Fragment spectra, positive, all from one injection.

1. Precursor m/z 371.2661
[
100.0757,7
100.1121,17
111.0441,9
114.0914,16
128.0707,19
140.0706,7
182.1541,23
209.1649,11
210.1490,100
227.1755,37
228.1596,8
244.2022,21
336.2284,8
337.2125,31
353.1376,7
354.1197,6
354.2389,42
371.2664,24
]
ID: Likely N'-[6-[(6-amino-6-oxohexanoyl)amino]hexyl]hexanediamide, NC(=O)CCCCC(=O)NCCCCCCNC(=O)CCCCC(N)=O (C18H34N4O4, [M+H]+). Estimated probability 0.75. Retention 0.8 min.
Ranked candidates for C18H34N4O4 [M+H]+: N'-[6-[(6-amino-6-oxohexanoyl)amino]hexyl]hexanediamide, NC(=O)CCCCC(=O)NCCCCCCNC(=O)CCCCC(N)=O, p=0.75; other, p=0.25
Fragment ions: 371.2664: precursor; 354.2389: C18H32N3O4+ loss of NH3; 336.2284: C18H30N3O3+ loss of H2O + NH3; 244.2022: C12H26N3O2+ (piece *NCCCCCCNC(=O)CCCCC(N)=O); 228.1596: C12H22NO3+ loss of C6H13N3O; 227.1755: C12H23N2O2+ (piece *CCCCCCNC(=O)CCCCC(N)=O); 210.1490: C12H20NO2+ loss of C6H15N3O2; 209.1649: C12H21N2O+ loss of C6H14N2O3; 182.1541: C11H20NO+ loss of C7H15N3O3; 140.0706: C7H10NO2+; 128.0707: C6H10NO2+ (piece *C(=O)CCCCC(N)=O); 114.0914: C6H12NO+; 111.0441: C6H7O2+; 100.1121: C6H14N+; 100.0757: C5H10NO+ (piece *CCCCC(N)=O)

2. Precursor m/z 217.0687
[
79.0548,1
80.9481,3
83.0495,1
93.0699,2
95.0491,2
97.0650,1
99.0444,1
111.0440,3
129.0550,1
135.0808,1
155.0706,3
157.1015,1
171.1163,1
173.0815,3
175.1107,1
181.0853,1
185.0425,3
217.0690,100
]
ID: Best ion formula, uncertain: C7H14NaO6+. Retention 0.8 min.

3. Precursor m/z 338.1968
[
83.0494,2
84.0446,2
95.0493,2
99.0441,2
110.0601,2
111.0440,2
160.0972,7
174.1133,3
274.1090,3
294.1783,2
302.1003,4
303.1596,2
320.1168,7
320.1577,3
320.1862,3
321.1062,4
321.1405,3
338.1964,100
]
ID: Best ion formula, uncertain: C18H28NO5+. This scan alone may not settle the call. Estimated probability 0.83. Retention 0.8 min.
Ranked candidates for C18H27NO5 [M+H]+: Propanidid, CCCOC(=O)Cc1ccc(OCC(=O)N(CC)CC)c(OC)c1, p=0.17; other, p=0.83
Fragment ions: 338.1964: precursor; 320.1862: C18H26NO4+ loss of H2O; 303.1596: C18H23O4+ loss of H2O + NH3; 174.1133: C8H16NO3+ loss of C10H12O2; 160.0972: C7H14NO3+ loss of C11H14O2; 111.0440: C6H7O2+; 110.0601: C6H8NO+; 99.0441: C5H7O2+; 95.0493: C6H7O+; 84.0446: C4H6NO+; 83.0494: C5H7O+

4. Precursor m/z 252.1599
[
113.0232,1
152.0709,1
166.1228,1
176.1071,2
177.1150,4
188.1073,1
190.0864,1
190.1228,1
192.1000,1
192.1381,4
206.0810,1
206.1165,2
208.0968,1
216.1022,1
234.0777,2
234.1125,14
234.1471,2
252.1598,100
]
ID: Best ion formula, uncertain: C14H22NO3+. This scan alone may not settle the call. Retention 0.8 min.

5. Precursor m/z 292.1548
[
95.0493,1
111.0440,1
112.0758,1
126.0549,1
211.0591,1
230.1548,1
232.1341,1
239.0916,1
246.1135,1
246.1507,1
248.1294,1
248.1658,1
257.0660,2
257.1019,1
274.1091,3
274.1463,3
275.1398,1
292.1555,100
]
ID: Likely formula C16H21NO4 ([M+H]+, ion C16H22NO4+). Estimated probability 0.72. Retention 0.8 min.
Ranked candidates for C16H21NO4 [M+H]+: 4-cyano-4-(3,4-dimethoxyphenyl)-5-methylhexanoic acid, COc1ccc(C(C#N)(CCC(=O)O)C(C)C)cc1OC, p=0.12; other, p=0.88
Fragment ions: 292.1555: precursor; 246.1135: C14H16NO3+ loss of C2H6O; 232.1341: C14H18NO2+ loss of C2H4O2; 230.1548: C15H20NO+ loss of CH2O3; 126.0549: C6H8NO2+ loss of C10H14O2; 112.0758: C6H10NO+ loss of C10H12O3; 111.0440: C6H7O2+ loss of C10H15NO2; 95.0493: C6H7O+ loss of C10H15NO3

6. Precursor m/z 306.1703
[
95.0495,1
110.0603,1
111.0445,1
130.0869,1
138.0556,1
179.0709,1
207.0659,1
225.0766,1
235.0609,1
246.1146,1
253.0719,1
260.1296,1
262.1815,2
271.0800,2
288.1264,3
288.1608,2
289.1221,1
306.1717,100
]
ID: Best ion formula, uncertain: C17H24NO4+. This scan alone may not settle the call. Estimated probability 0.88. Retention 0.8 min.
Fragment ions: 306.1717: precursor; 207.0659: C11H11O4+ loss of C6H13N; 179.0709: C10H11O3+ loss of C7H13NO; 138.0556: C7H8NO2+ loss of C10H16O2; 130.0869: C6H12NO2+ loss of C11H12O2; 111.0445: C6H7O2+ loss of C11H17NO2; 110.0603: C6H8NO+ loss of C11H16O3; 95.0495: C6H7O+

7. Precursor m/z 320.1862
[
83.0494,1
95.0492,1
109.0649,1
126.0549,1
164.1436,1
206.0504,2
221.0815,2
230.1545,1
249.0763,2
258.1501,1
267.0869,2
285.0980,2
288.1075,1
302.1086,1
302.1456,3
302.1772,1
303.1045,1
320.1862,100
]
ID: Best ion formula, uncertain: C18H26NO4+. This scan alone may not settle the call. Estimated probability 0.83. Retention 0.9 min.
Fragment ions: 320.1862: precursor; 230.1545: C15H20NO+ loss of C3H6O3; 221.0815: C12H13O4+ loss of C6H13N; 164.1436: C11H18N+ loss of C7H8O4; 126.0549: C6H8NO2+ loss of C12H18O2; 109.0649: C7H9O+; 95.0492: C6H7O+; 83.0494: C5H7O+

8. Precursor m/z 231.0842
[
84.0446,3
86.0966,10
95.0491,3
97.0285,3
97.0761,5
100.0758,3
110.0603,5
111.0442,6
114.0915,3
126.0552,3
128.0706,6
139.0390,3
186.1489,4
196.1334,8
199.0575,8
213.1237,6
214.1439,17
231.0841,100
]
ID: Precursor loses CH4O to 199.0575. By mass alone: 128.0706 C6H10NO2+, 126.0552 C6H8NO2+, 110.0603 C6H8NO+, 100.0758 C5H10NO+, 97.0761 C5H9N2+, 95.0491 C6H7O+, 84.0446 C4H6NO+. Often a marker: 84.0446 (glutamate or glutamine fragment); isomers are possible. No formula scored well. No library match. Retention 0.9 min.

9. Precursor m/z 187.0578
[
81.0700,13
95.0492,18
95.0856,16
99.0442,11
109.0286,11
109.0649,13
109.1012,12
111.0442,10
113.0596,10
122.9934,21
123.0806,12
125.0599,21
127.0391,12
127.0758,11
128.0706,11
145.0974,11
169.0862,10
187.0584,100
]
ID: Likely formula C6H12O5 ([M+Na]+, ion C6H12NaO5+). Retention 0.9 min.

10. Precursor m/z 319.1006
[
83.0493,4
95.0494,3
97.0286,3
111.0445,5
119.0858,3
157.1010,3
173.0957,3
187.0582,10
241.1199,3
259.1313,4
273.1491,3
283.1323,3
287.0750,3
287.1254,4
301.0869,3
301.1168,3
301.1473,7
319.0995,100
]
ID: Best ion formula, uncertain: C11H20NaO9+. This scan alone may not settle the call. Retention 0.9 min.

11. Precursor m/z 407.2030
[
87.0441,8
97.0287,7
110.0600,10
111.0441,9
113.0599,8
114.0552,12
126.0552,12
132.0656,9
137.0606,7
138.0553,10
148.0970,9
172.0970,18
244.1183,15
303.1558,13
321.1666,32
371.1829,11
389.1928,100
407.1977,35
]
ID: Precursor loses H2O to 389.1928, 2 H2O to 371.1829. Formula candidates: C17H31N2O9+ (88% of fragment height). The first would be C17H30N2O9 as [M+H]+. Assuming C17H31N2O9+: assigned ions: 389.1928 C17H29N2O8+, 321.1666 C13H25N2O7+, 303.1558 C13H23N2O6+, 244.1183 C11H18NO5+, 172.0970 C8H14NO3+, 148.0970 C6H14NO3+, 138.0553 C7H8NO2+, 137.0606 C8H9O2+, 132.0656 C5H10NO3+, 126.0552 C6H8NO2+, 114.0552 C5H8NO2+, 113.0599 C6H9O2+, 111.0441 C6H7O2+, 110.0600 C6H8NO+, 97.0287 C5H5O2+, 87.0441 C4H7O2+. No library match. Retention 0.9 min.

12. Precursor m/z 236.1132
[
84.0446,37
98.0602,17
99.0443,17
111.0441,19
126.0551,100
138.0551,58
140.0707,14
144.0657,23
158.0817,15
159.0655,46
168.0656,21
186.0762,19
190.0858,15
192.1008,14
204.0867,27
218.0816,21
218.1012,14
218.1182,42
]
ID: [M+H]+ of C9H17NO6; a weak lead is Methyl 2-acetamido-2-deoxy-glucopyranoside, COC1OC(CO)C(O)C(O)C1NC(C)=O or something close to it. Estimated probability 0.52. Retention 0.9 min.
Fragment ions: 204.0867: C8H14NO5+ loss of CH4O; 186.0762: C8H12NO4+ loss of CH6O2; 168.0656: C8H10NO3+ loss of CH8O3; 159.0655: C7H11O4+ loss of C2H7NO2; 158.0817: C7H12NO3+ loss of C2H6O3; 144.0657: C6H10NO3+ loss of C3H8O3; 140.0707: C7H10NO2+ loss of C2H8O4; 138.0551: C7H8NO2+ loss of C2H10O4; 126.0551: C6H8NO2+ loss of C3H10O4; 111.0441: C6H7O2+ loss of C3H11NO4; 99.0443: C5H7O2+ loss of C4H11NO4; 98.0602: C5H8NO+ loss of C4H10O5; 84.0446: C4H6NO+ loss of C5H12O5

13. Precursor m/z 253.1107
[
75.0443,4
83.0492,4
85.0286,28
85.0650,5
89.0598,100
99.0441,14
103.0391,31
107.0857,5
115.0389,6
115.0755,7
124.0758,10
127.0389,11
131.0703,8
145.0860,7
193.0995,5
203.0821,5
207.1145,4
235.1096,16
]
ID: By mass alone: 145.0860 C7H13O3+, 131.0703 C6H11O3+, 124.0758 C7H10NO+, 115.0755 C6H11O2+, 107.0857 C8H11+, 103.0391 C4H7O3+, 89.0598 C4H9O2+, 85.0650 C5H9O+. Often a marker: 89.0598 (polyethylene glycol unit); isomers are possible. Formula candidates: C10H21O5S+ (79% of fragment height). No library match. Retention 0.9 min.

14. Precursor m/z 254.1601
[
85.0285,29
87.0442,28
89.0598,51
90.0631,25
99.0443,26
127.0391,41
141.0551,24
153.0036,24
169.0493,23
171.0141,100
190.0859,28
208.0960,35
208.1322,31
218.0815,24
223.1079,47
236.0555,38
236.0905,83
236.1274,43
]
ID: Ion formula C10H24NO6+; adduct and structure open. This scan alone may not settle the call. Retention 1.0 min.

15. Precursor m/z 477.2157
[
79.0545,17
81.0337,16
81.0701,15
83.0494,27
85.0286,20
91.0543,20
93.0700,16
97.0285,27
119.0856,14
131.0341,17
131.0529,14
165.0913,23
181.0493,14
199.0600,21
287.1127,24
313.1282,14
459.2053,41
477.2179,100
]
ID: Precursor loses H2O to 459.2053. By mass alone: 165.0913 C10H13O2+, 131.0341 C5H7O4+, 119.0856 C9H11+, 97.0285 C5H5O2+, 93.0700 C7H9+, 91.0543 C7H7+, 85.0286 C4H5O2+, 83.0494 C5H7O+, 81.0701 C6H9+, 81.0337 C5H5O+, 79.0545 C6H7+. Often a marker: 91.0543 (benzyl or tropylium); isomers are possible. Formula candidates: C22H37O9S+ (100% of fragment height). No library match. Retention 1.0 min.

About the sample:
Source given for the study: environmental samples
Acquired on: Q Exactive
Preparation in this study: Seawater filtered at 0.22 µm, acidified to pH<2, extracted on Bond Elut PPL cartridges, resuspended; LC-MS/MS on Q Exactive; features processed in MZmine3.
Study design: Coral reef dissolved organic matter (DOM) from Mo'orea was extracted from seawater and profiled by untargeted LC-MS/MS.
Setting: coral reef, Mo'orea
Method: Q Exactive LC-MS/MS, PPL extract
Material: seawater DOM (PPL extract)
Data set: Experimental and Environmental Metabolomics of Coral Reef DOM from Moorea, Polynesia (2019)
